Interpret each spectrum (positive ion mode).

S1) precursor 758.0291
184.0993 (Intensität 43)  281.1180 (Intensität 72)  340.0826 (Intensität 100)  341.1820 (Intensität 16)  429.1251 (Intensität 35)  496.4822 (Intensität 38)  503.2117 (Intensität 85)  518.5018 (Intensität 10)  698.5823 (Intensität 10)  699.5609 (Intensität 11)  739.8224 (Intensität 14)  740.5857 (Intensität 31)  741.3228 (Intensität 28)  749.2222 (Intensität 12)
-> Reads as siloxane background ion. A better scan would help confirm this. Eluted at 17.6 min.

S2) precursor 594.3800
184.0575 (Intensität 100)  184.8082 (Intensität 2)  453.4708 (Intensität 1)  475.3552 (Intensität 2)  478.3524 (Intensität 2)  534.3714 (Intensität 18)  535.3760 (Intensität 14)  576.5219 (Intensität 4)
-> Ion formula C29H57NO9P+; adduct and structure open. A better scan would help confirm this. Eluted at 18.8 min.

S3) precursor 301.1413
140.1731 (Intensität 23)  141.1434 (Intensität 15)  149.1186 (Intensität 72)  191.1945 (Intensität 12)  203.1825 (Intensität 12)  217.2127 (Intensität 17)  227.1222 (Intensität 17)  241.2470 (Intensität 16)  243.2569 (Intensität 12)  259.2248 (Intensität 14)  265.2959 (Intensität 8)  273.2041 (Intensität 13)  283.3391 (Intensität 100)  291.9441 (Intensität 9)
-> Ion formula probably C16H22NaO4+. A better scan would help confirm this. Eluted at 18.2 min.

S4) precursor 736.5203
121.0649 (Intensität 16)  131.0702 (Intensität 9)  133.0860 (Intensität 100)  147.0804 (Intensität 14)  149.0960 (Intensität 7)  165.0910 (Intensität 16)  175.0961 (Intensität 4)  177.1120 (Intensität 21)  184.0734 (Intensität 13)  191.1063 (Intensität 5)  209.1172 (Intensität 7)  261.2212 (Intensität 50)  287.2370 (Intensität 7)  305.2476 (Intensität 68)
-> C38H74NO12+; most likely C38H70O12 as [M+NH4]+. No structure assigned. Eluted at 17.6 min.
Candidates for C38H70O12 [M+NH4]+, with the chance of each: CCCCCCCCCCc1ccc(OCCOCCOCCOCCOCCOCCOCCOCCOCCOCCOCCO)cc1 (in silico) 0.21; none of these 0.79
Peaks: 121.0649 C8H9O+; 131.0702 C6H11O3+; 133.0860 C6H13O3+; 147.0804 C10H11O+; 149.0960 C10H13O+; 165.0910 C10H13O2+; 175.0961 C8H15O4+; 177.1120 C8H17O4+; 184.0734 C9H12O4+•; 191.1063 C12H15O2+; 209.1172 C12H17O3+; 261.2212 C18H29O+; 287.2370 C20H31O+; 305.2476 C20H33O2+

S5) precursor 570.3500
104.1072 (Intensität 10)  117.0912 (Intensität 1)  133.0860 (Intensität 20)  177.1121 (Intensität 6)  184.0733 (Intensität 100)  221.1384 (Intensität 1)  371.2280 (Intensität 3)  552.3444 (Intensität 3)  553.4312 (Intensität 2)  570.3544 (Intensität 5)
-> Probably LPC 22:5, C30H52NO7P, as [M+H]+. Eluted at 17.9 min.
Peaks: 104.1072 C5H14NO+; 184.0733 C5H15NO4P+; 570.3544 C30H53NO7P+ precursor

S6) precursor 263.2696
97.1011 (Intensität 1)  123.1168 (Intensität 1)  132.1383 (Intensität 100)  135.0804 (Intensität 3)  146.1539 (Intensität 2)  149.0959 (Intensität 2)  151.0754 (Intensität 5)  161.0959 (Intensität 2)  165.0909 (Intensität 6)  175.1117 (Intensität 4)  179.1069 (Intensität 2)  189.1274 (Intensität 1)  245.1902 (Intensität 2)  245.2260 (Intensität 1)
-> Ion formula probably C14H35N2O2+. Eluted at 19.5 min.
Peaks: 132.1383 C7H18NO+ loss of C7H17NO

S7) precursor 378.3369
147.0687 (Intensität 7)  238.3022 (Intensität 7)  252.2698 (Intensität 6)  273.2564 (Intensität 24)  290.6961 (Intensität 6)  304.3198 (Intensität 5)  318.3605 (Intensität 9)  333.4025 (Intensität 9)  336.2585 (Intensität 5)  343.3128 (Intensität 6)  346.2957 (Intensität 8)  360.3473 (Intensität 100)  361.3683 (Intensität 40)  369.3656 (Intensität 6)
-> Ion formula C24H44NO2+; adduct and structure open. A better scan would help confirm this. Much of the strong signal is not assigned to this ion. Eluted at 18.0 min.

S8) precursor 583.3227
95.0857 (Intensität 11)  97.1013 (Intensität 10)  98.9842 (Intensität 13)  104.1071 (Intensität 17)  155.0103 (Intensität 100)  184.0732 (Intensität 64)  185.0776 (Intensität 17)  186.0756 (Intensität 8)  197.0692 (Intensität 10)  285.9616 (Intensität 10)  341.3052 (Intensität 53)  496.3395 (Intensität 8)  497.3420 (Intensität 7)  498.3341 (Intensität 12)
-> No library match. No formula scored well. Fragments with one fitting formula: 104.1071 C5H14NO+, 97.1013 C7H13+, 95.0857 C7H11+. Eluted at 19.1 min.

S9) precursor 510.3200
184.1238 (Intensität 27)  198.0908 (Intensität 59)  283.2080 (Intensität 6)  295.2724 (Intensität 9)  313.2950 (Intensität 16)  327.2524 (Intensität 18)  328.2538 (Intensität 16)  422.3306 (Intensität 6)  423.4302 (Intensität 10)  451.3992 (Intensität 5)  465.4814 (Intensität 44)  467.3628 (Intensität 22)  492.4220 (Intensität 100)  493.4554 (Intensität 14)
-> Ion formula C24H49NO8P+; adduct and structure open. A better scan would help confirm this. Much of the strong signal is not assigned to this ion. Eluted at 19.0 min.

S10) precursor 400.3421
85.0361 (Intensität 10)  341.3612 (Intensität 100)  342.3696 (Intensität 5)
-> Ion formula probably C23H46NO4+. Eluted at 19.1 min.

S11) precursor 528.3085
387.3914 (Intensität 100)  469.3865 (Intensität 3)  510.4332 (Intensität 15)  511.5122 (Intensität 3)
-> Ion formula C27H47NO7P+; adduct and structure open. A better scan would help confirm this. Much of the strong signal is not assigned to this ion. Eluted at 18.5 min.

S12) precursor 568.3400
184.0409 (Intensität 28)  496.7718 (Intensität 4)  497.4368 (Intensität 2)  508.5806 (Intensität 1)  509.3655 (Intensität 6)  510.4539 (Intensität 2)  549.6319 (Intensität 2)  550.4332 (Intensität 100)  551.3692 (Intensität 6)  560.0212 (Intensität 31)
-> Ion formula probably C30H51NO7P+. Much of the strong signal is not assigned to this ion. Eluted at 19.2 min.

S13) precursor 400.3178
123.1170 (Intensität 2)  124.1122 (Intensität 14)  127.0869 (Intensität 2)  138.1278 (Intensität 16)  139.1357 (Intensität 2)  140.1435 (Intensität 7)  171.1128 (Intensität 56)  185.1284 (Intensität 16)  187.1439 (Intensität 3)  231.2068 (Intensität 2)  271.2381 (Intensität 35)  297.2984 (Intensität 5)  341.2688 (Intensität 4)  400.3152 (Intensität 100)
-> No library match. No formula scored well. Fragments with one fitting formula: 140.1435 C9H18N+, 138.1278 C9H16N+, 124.1122 C8H14N+. Eluted at 18.1 min.

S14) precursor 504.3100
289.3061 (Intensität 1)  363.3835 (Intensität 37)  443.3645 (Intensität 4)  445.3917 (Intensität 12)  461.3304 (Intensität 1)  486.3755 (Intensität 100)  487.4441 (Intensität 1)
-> Ion formula probably C25H47NO7P+. A better scan would help confirm this. Much of the strong signal is not assigned to this ion. Eluted at 18.8 min.

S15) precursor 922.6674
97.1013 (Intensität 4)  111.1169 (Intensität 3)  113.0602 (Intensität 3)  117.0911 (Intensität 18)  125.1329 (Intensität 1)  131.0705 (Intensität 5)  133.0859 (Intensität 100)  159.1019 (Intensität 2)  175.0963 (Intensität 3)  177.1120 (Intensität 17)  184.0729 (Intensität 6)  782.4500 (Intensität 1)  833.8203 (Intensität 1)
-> Ion formula probably C45H96NO17+. Eluted at 17.6 min.
Candidates for C45H92O17 [M+NH4]+, with the chance of each: CCCCCCCCCCCCCOCCOCCOCCOCCOCCOCCOCCOCCOCCOCCOCCOCCOCCOCCOCCOCCO 0.25; CC(C)CCCCCCCCCCOCCOCCOCCOCCOCCOCCOCCOCCOCCOCCOCCOCCOCCOCCOCCOCCO 0.06; none of these 0.69
Peaks: 117.0911 C6H13O2+; 131.0705 C6H11O3+; 133.0859 C6H13O3+; 177.1120 C8H17O4+

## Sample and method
Organism: Mus musculus; MERS coronavirus
Mass spectrometer: LTQ Orbitrap Velos
Dose: 5x10^6 pfu
Treatment: icMERS-CoV MA1 infection, 5x10^6 pfu
Time: day 7
Material: lung
Strain: C57BL/6J-hDPP4
Method: lipidomics LC-MS/MS positive mode, LTQ Orbitrap Velos, HSS T3
Data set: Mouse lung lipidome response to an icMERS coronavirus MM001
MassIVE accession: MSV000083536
